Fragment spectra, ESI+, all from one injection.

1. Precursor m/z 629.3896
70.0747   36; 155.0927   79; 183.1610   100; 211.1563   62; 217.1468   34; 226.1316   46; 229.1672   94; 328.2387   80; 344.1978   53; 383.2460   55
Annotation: Unknown. It comes off at 3.7 min.

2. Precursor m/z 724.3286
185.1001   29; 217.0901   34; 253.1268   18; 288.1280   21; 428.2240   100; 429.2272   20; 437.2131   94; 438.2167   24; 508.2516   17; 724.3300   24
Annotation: Candidate ion formulas, none certain: C38H50N3O9S+, score 0.08. It comes off at 2.9 min.

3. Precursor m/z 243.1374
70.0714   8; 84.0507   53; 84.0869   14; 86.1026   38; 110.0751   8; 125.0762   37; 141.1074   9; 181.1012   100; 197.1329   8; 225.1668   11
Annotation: Best ion formula, uncertain: C11H19N2O4+. The call may need more than this one scan. Some main peaks are unassigned, so the spectrum may be mixed. It comes off at 1.3 min.

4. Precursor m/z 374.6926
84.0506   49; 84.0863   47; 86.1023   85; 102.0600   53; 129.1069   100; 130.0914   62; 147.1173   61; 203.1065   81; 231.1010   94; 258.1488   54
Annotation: Unknown. It comes off at 1.1 min.

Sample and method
Species: Staphylococcus aureus
Instrument: maXis
Preparation in this study: Untargeted reversed-phase C18 HRLC-MS/MS on a maXis instrument.
Run details: medium: RPMI; method: RP-C18 untargeted LC-MS/MS, maXis
Project: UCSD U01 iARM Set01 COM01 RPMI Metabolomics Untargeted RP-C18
